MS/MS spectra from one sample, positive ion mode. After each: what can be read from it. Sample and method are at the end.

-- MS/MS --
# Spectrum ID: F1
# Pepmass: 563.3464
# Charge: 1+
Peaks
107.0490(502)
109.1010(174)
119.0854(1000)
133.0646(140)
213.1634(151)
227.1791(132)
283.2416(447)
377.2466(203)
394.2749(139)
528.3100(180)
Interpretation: C34H47N2O5+; most likely C34H43NO5 as [M+NH4]+. No structure assigned. Confidence 0.81. Elutes at 7.6 min.
Fragment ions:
107.0490 C7H7O+
109.1010 C8H13+
119.0854 C9H11+
133.0646 C9H9O+
213.1634 C16H21+
227.1791 C17H23+
283.2416 C21H31+
377.2466 C26H33O2+
394.2749 C26H36NO2+
528.3100 C34H42NO4+ (H2O + NH3 lost)

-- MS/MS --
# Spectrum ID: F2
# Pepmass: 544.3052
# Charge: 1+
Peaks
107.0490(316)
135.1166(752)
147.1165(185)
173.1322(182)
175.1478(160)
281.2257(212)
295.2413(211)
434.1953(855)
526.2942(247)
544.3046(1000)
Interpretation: [M+H]+ of C34H41NO5; a weak lead is Phomapyrrolidone C, CC1=CC2(C)C(=C(C)C3C4CC(C)CC(C)C4C4Oc5ccc(cc5)CC5(O)N=C(O)C6(OC56)C(=O)C2C43)C1C or something close to it. Confidence 0.50. Elutes at 8.0 min.
Possible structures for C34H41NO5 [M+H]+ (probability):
Phomapyrrolidone C, CC1=CC2(C)C(=C(C)C3C4CC(C)CC(C)C4C4Oc5ccc(cc5)CC5(O)N=C(O)C6(OC56)C(=O)C2C43)C1C, p=26%
not listed, p=74%
Fragment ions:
107.0490 C7H7O+
135.1166 C10H15+
147.1165 C11H15+
173.1322 C13H17+
175.1478 C13H19+
281.2257 C21H29+
295.2413 C22H31+
434.1953 C26H28NO5+
526.2942 C34H40NO4+ (H2O lost)
544.3046 C34H42NO5+ (precursor)

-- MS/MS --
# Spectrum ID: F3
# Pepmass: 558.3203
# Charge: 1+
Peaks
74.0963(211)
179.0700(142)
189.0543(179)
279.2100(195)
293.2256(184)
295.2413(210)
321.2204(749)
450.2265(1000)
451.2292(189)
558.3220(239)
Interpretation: Formula candidates: C35H44NO5+, score 0.69. Under C35H44NO5+: fragments: 450.2265 C27H32NO5+, 321.2204 C23H29O+, 295.2413 C22H31+, 293.2256 C22H29+, 279.2100 C21H27+, 189.0543 C11H9O3+, 179.0700 C10H11O3+, 74.0963 C4H12N+. Elutes at 7.7 min.

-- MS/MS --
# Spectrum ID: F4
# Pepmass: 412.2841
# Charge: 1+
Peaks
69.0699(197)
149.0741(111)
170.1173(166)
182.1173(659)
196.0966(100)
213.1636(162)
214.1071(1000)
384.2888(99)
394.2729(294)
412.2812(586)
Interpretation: Precursor loses H2O to 394.2729. Fragments with one fitting formula: 170.1173 C9H16NO2+, 69.0699 C5H9+. Elutes at 7.7 min.

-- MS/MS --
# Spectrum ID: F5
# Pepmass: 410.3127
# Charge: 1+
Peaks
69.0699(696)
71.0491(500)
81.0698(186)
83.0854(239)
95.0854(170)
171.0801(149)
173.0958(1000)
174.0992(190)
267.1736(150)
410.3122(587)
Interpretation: Ion formula probably C28H41O2+. What was isolated is the M+1 isotope of that ion. Confidence 0.58. Elutes at 8.0 min.

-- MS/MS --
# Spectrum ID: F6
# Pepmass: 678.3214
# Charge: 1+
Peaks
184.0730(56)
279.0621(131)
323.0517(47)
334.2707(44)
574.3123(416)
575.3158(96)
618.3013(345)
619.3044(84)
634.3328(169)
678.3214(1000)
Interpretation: Precursor loses CO2 to 634.3328, C2H4O2 to 618.3013. Elutes at 7.7 min.

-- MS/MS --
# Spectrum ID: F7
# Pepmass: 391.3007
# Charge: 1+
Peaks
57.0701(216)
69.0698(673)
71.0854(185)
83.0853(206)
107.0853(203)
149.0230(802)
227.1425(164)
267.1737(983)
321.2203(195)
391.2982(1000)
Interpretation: Fragments with one fitting formula: 107.0853 C8H11+, 83.0853 C6H11+, 71.0854 C5H11+, 69.0698 C5H9+, 57.0701 C4H9+. Elutes at 7.6 min.

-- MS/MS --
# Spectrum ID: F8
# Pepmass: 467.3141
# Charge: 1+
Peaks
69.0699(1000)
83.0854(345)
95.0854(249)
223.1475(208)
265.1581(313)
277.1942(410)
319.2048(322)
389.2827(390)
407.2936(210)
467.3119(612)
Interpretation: Ion formula probably C28H44NaO4+. Another ion of the same compound would help confirm this. Confidence 0.73. Elutes at 7.9 min.
Fragment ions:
69.0699 C5H9+
83.0854 C6H11+
95.0854 C7H11+
223.1475 C17H19+
389.2827 C28H37O+ (H7NaO3 lost)
407.2936 C28H39O2+ (H5NaO2 lost)
467.3119 C28H44NaO4+ (precursor)

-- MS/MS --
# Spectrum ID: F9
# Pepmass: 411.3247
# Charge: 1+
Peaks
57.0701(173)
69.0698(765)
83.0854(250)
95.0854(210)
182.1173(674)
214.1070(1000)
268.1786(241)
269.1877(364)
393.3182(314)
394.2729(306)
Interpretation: Composition C28H43O2+; not identified further. This scan alone may not settle the call. Confidence 0.92. Elutes at 7.9 min.
Fragment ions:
57.0701 C4H9+
69.0698 C5H9+
83.0854 C6H11+
95.0854 C7H11+

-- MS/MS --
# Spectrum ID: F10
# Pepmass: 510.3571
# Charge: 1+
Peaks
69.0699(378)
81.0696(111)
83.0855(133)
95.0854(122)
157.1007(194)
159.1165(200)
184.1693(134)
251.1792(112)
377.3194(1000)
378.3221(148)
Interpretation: C32H48NO4+; most likely C32H47NO4 as [M+H]+. No structure assigned. Confidence 0.80. Elutes at 7.9 min.
Fragment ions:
69.0699 C5H9+
81.0696 C6H9+
83.0855 C6H11+
95.0854 C7H11+
157.1007 C12H13+
159.1165 C12H15+
184.1693 C11H22NO+
251.1792 C19H23+
377.3194 C28H41+

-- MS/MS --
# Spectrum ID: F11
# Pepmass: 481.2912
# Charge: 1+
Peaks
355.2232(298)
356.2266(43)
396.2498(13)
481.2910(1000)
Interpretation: C28H42NaO5+; most likely C28H42O5 as [M+Na]+. No structure assigned. Confidence 0.84. Elutes at 7.7 min.
Possible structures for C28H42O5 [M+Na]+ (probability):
Chaxine B, CC(C)C(C)C=CC(C)C1CCC2C(=CC(=O)OC3(C)CCC(O)CC3=O)C(=O)CCC21C, p=30%
CC(C)C(C)C=CC(C)C1CCC2C(=CC(=O)OC3CCC(C)(O)C(=O)C3)C(=O)CCC21C, p=5%
not listed, p=65%
Fragment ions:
355.2232 C21H32NaO3+
481.2910 C28H42NaO5+ (precursor)

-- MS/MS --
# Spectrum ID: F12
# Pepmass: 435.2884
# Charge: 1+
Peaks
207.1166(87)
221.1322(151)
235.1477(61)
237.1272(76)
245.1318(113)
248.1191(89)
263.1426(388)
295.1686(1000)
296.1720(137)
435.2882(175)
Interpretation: Ion formula probably C29H39O3+. Confidence 0.75. Elutes at 7.8 min.
Fragment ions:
207.1166 C16H15+
221.1322 C17H17+
235.1477 C18H19+
237.1272 C17H17O+
245.1318 C19H17+
263.1426 C19H19O+
295.1686 C20H23O2+
435.2882 C29H39O3+ (precursor)

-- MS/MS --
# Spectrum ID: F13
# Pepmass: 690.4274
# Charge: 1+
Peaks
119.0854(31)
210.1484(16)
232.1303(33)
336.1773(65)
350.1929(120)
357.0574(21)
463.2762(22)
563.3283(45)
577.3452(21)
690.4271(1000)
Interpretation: C35H61N3NaO9+; most likely C35H61N3O9 as [M+Na]+. No structure assigned. Confidence 0.89. Elutes at 7.8 min.
Possible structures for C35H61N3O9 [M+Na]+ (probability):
Enniatin A1, CCC(C)C1C(=O)OC(C(C)C)C(=O)N(C)C(C(C)CC)C(=O)OC(C(C)C)C(=O)N(C)C(C(C)C)C(=O)OC(C(C)C)C(=O)N1C, p=33%
CCC(C)C1OC(=O)C(C(C)C)N(C)C(=O)C(C(C)C)OC(=O)C(CC(C)C)N(C)C(=O)C(C(C)C)OC(=O)C(C(C)C)N(C)C1=O, p=8%
CCC(C)C1C(=O)OC(C(C)C)C(=O)N(C)C(CC(C)C)C(=O)OC(C(C)C)C(=O)N(C)C(C(C)C)C(=O)OC(C(C)C)C(=O)N1C, p=6%
Enniatin E, CCC(C)C1C(=O)OC(C(C)C)C(=O)N(C)C(C(C)C)C(=O)OC(C(C)C)C(=O)N(C)C(CC(C)C)C(=O)OC(C(C)C)C(=O)N1C, p=5%
not listed, p=48%
Fragment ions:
119.0854 C9H11+
210.1484 C12H20NO2+
232.1303 C12H19NNaO2+
336.1773 C16H27NNaO5+
463.2762 C23H40N2NaO6+
563.3283 C28H48N2NaO8+
690.4271 C35H61N3NaO9+ (precursor)

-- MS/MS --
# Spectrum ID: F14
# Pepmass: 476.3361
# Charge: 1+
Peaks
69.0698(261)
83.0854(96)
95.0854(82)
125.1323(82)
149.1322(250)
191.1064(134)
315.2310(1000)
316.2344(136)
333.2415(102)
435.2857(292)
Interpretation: [M+NH4]+ of C28H42O5; a weak lead is Chaxine B, CC(C)C(C)C=CC(C)C1CCC2C(=CC(=O)OC3(C)CCC(O)CC3=O)C(=O)CCC21C or something close to it. Confidence 0.51. Elutes at 7.9 min.
Possible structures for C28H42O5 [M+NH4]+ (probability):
Chaxine B, CC(C)C(C)C=CC(C)C1CCC2C(=CC(=O)OC3(C)CCC(O)CC3=O)C(=O)CCC21C, p=41%
CC(C)C(C)C=CC(C)C1CCC2C(=CC(=O)OC3CCC(C)(O)C(=O)C3)C(=O)CCC21C, p=6%
not listed, p=53%
Fragment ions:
69.0698 C5H9+
83.0854 C6H11+
95.0854 C7H11+
125.1323 C9H17+
149.1322 C11H17+
191.1064 C12H15O2+
315.2310 C21H31O2+
333.2415 C21H33O3+

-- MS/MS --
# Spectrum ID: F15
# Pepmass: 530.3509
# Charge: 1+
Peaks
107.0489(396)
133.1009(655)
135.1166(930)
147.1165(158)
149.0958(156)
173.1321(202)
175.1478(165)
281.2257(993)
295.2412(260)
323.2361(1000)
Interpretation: Fragments with one fitting formula: 173.1321 C13H17+, 149.0958 C10H13O+, 147.1165 C11H15+, 135.1166 C10H15+, 133.1009 C10H13+, 107.0489 C7H7O+. Elutes at 7.8 min.

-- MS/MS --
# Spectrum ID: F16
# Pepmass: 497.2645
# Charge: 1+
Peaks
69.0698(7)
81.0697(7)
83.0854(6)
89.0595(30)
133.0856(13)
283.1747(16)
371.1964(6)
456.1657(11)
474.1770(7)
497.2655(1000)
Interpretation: Formula candidates: C26H42O7P+, score 0.25. Fragments with one fitting formula: 133.0856 C6H13O3+, 89.0595 C4H9O2+, 83.0854 C6H11+, 81.0697 C6H9+, 69.0698 C5H9+. Possible markers: 133.0856 (polyethylene glycol unit), 89.0595 (polyethylene glycol unit). Elutes at 7.9 min.

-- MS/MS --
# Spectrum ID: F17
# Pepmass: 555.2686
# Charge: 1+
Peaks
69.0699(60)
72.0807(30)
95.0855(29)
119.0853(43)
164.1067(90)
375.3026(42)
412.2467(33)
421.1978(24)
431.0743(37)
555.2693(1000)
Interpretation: Formula candidates: C30H39N2O8+, score 0.16. Fragments with one fitting formula: 164.1067 C10H14NO+, 119.0853 C9H11+, 95.0855 C7H11+, 72.0807 C4H10N+, 69.0699 C5H9+. Elutes at 7.7 min.

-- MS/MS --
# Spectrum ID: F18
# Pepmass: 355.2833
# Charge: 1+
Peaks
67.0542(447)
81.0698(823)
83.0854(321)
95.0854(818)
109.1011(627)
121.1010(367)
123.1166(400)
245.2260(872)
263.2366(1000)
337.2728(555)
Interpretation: C21H39O4+; most likely C21H38O4 as [M+H]+. No structure assigned. Confidence 0.97. Elutes at 7.7 min.
Fragment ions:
67.0542 C5H7+
81.0698 C6H9+
83.0854 C6H11+
95.0854 C7H11+
109.1011 C8H13+
121.1010 C9H13+
123.1166 C9H15+
245.2260 C18H29+
263.2366 C18H31O+ (C3H8O3 lost)
337.2728 C21H37O3+ (H2O lost)

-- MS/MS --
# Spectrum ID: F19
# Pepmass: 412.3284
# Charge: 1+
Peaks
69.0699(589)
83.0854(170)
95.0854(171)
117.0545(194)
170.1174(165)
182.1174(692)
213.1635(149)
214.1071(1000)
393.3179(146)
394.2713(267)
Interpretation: Ion formula probably C28H43O2+. What was isolated is the M+1 isotope of that ion. Elutes at 7.8 min.

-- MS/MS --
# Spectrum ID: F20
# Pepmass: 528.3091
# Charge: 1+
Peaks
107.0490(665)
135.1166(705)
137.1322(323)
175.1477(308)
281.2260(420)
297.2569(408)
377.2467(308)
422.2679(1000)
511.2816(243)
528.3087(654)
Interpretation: C34H42NO4+; most likely C34H41NO4 as [M+H]+. No structure assigned. Confidence 0.88. Elutes at 7.9 min.
Possible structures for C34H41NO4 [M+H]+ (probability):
Phomapyrrolidone B, CC1=CC2(C)C(=C(C)C3C4CC(C)CC(C)C4C4Oc5ccc(cc5)CC5C(O)=NC(=O)C5C(=O)C2C43)C1C, p=17%
CC1=CC2(C)C(=C(C)C3C4CC(C)CC(C)C4C4Oc5ccc(cc5)CC5(O)C=C(C(=O)C2C43)C(O)=N5)C1C, p=11%
C=CC(C)=CC1(C)C=C(C)C2C3CC(C)CC(C)C3C3Oc4ccc(cc4)CC4C(=O)NC(=O)C4C(=O)C1C32, p=4%
not listed, p=68%
Fragment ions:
107.0490 C7H7O+
135.1166 C10H15+
137.1322 C10H17+
175.1477 C13H19+
281.2260 C21H29+
297.2569 C22H33+
377.2467 C26H33O2+
422.2679 C27H36NO3+
511.2816 C34H39O4+ (NH3 lost)
528.3087 C34H42NO4+ (precursor)

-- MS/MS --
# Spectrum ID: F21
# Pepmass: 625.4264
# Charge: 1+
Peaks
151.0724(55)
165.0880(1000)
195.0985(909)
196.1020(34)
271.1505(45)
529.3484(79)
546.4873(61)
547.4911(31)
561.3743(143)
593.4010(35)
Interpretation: Ion formula probably C31H57N6O7+. Another ion of the same compound would help confirm this. Confidence 0.70. Elutes at 8.0 min.
Fragment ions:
165.0880 C6H9N6+
195.0985 C7H11N6O+
529.3484 C28H45N6O4+ (C3H12O3 lost)
561.3743 C29H49N6O5+ (C2H8O2 lost)

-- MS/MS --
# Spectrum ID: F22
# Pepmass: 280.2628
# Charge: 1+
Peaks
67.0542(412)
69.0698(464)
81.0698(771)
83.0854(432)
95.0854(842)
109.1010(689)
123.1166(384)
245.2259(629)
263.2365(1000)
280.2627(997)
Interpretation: A weak lead: FA 18:2 amide, C18H33NO, [M+H]+. Confidence 0.66. Elutes at 7.6 min.
Fragment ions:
67.0542 C5H7+
69.0698 C5H9+
81.0698 C6H9+
83.0854 C6H11+
95.0854 C7H11+
109.1010 C8H13+
123.1166 C9H15+
245.2259 C18H29+ (H2O + NH3 lost)
263.2365 C18H31O+ (NH3 lost)
280.2627 C18H34NO+ (precursor)

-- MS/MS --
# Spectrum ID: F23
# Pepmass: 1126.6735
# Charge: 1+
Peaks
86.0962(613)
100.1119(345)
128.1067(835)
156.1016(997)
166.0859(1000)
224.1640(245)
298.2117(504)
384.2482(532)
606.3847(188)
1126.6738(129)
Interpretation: [M+H]+ of C57H91N9O14; a weak lead is SDZ 90-215, CCC(C)C1C(=O)N(C)C(C(C)CC)C(=O)NCC(=O)N(C)C(C(C)C)C(=O)NC(Cc2ccc(OC)cc2)C(=O)OC(C)C(=O)N2CCCCC2C(=O)N(C)C(C(C)C)C(=O)NC(C(C)C)C(=O)N(C)C(CC(=O)O)C(=O)N1C or something close to it. Confidence 0.52. Elutes at 7.9 min.
Possible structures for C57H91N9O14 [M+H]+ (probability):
SDZ 90-215, CCC(C)C1C(=O)N(C)C(C(C)CC)C(=O)NCC(=O)N(C)C(C(C)C)C(=O)NC(Cc2ccc(OC)cc2)C(=O)OC(C)C(=O)N2CCCCC2C(=O)N(C)C(C(C)C)C(=O)NC(C(C)C)C(=O)N(C)C(CC(=O)O)C(=O)N1C, p=39%
not listed, p=61%
Fragment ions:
86.0962 C5H12N+
100.1119 C6H14N+
128.1067 C7H14NO+
156.1016 C8H14NO2+
166.0859 C9H12NO2+
224.1640 C13H22NO2+
298.2117 C15H28N3O3+
384.2482 C19H34N3O5+
1126.6738 C57H92N9O14+ (precursor)

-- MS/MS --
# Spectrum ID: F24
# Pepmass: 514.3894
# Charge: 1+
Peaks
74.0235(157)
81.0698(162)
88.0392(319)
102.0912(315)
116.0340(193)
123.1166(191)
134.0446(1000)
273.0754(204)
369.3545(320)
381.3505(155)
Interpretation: C32H52NO4+; most likely C32H51NO4 as [M+H]+. No structure assigned. This scan alone may not settle the call. Confidence 0.81. Elutes at 8.0 min.
Fragment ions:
74.0235 C2H4NO2+
81.0698 C6H9+
88.0392 C3H6NO2+
102.0912 C5H12NO+
116.0340 C4H6NO3+
123.1166 C9H15+
134.0446 C4H8NO4+
381.3505 C28H45+

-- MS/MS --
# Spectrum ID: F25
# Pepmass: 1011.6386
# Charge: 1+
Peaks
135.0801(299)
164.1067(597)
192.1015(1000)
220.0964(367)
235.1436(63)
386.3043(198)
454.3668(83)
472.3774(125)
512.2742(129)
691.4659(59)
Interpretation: Fragments with one fitting formula: 164.1067 C10H14NO+, 135.0801 C9H11O+. Elutes at 7.8 min.

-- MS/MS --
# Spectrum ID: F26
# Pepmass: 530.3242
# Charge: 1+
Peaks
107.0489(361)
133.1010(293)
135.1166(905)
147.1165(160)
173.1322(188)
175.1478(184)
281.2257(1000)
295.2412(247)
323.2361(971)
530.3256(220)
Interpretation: C34H44NO4+; most likely C34H43NO4 as [M+H]+. No structure assigned. Confidence 0.83. Elutes at 7.8 min.
Possible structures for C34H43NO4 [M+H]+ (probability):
CC1=CC2(C)C(=C(C)C3C4CC(C)CC(C)C4C4Oc5ccc(cc5)CC5(O)CC(C(=O)C2C43)C(O)=N5)C1C (in silico), p=10%
not listed, p=90%
Fragment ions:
107.0489 C7H7O+
133.1010 C10H13+
135.1166 C10H15+
147.1165 C11H15+
173.1322 C13H17+
175.1478 C13H19+
281.2257 C21H29+
295.2412 C22H31+
323.2361 C23H31O+
530.3256 C34H44NO4+ (precursor)

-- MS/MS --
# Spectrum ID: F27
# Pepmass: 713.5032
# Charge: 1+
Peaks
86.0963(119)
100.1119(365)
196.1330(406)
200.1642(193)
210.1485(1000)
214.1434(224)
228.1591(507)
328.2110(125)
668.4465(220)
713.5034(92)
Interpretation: Formula candidates: C37H69N4O9+, score 0.17. Precursor loses C2H7N to 668.4465. Fragments with one fitting formula: 100.1119 C6H14N+, 86.0963 C5H12N+. Elutes at 7.8 min.

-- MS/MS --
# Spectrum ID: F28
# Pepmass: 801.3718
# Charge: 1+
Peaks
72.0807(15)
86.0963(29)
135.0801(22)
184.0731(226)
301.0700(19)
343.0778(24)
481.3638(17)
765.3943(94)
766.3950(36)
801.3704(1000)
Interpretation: Precursor loses HCl to 765.3943. Fragments with one fitting formula: 135.0801 C9H11O+, 86.0963 C5H12N+, 72.0807 C4H10N+. Elutes at 7.8 min.

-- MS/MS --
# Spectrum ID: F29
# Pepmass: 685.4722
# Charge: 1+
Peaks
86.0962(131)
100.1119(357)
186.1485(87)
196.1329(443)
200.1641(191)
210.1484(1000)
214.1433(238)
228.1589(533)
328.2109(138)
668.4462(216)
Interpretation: C35H65N4O9+; most likely C35H61N3O9 as [M+NH4]+. No structure assigned. Confidence 1.00. Elutes at 7.8 min.
Possible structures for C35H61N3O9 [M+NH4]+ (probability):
Enniatin A1, CCC(C)C1C(=O)OC(C(C)C)C(=O)N(C)C(C(C)CC)C(=O)OC(C(C)C)C(=O)N(C)C(C(C)C)C(=O)OC(C(C)C)C(=O)N1C, p=10%
CCC(C)C1C(=O)OC(C(C)C)C(=O)N(C)C(CC(C)C)C(=O)OC(C(C)C)C(=O)N(C)C(C(C)C)C(=O)OC(C(C)C)C(=O)N1C, p=3%
not listed, p=87%
Fragment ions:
86.0962 C5H12N+
100.1119 C6H14N+
186.1485 C10H20NO2+
196.1329 C11H18NO2+
200.1641 C11H22NO2+
210.1484 C12H20NO2+
214.1433 C11H20NO3+
228.1589 C12H22NO3+
328.2109 C17H30NO5+
668.4462 C35H62N3O9+ (NH3 lost)

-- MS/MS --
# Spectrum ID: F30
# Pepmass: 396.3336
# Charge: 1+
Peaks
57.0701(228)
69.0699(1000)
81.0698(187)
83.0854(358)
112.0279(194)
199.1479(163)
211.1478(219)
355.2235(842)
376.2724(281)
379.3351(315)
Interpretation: Fragments with one fitting formula: 83.0854 C6H11+, 81.0698 C6H9+, 69.0699 C5H9+, 57.0701 C4H9+. Elutes at 8.0 min.

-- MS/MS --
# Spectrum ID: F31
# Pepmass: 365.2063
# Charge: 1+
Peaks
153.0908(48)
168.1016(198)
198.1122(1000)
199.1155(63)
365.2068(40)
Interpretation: Formula candidates: C19H29N2O5+, score 0.51. If right, neutral C19H28N2O5, [M+H]+. Under C19H29N2O5+: fragments: 198.1122 C10H16NO3+, 168.1016 C9H14NO2+, 153.0908 C9H13O2+. Elutes at 7.7 min.

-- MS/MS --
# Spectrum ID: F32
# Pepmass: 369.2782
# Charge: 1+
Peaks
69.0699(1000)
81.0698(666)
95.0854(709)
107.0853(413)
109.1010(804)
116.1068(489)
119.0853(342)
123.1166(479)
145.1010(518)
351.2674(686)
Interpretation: Precursor loses H2O to 351.2674. Fragments with one fitting formula: 145.1010 C11H13+, 123.1166 C9H15+, 119.0853 C9H11+, 116.1068 C6H14NO+, 109.1010 C8H13+, 107.0853 C8H11+, 95.0854 C7H11+, 81.0698 C6H9+, 69.0699 C5H9+. Elutes at 7.9 min.

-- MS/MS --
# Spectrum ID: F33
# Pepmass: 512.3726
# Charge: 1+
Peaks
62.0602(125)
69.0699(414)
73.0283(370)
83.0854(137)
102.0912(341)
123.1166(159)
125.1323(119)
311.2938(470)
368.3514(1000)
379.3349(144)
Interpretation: Ion formula probably C32H50NO4+. This scan alone may not settle the call. Confidence 0.65. Elutes at 8.0 min.
Fragment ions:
62.0602 C2H8NO+
69.0699 C5H9+
73.0283 C3H5O2+
83.0854 C6H11+
102.0912 C5H12NO+
123.1166 C9H15+
125.1323 C9H17+
311.2938 C20H39O2+
379.3349 C28H43+

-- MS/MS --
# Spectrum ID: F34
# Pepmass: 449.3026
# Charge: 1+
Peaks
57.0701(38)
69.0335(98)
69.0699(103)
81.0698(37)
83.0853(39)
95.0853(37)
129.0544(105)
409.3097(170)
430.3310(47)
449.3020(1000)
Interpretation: Ion formula probably C28H42NaO3+. Another ion of the same compound would help confirm this. Confidence 0.89. Elutes at 7.7 min.
Fragment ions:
57.0701 C4H9+
69.0335 C4H5O+
69.0699 C5H9+
81.0698 C6H9+
83.0853 C6H11+
95.0853 C7H11+
129.0544 C6H9O3+
409.3097 C28H41O2+ (HNaO lost)
449.3020 C28H42NaO3+ (precursor)

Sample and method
Source: Alternaria
Instrument: Q Exactive
Sample: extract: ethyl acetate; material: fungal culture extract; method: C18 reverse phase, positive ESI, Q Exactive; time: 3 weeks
Study: Chemical and Genetic Fungal Diversity
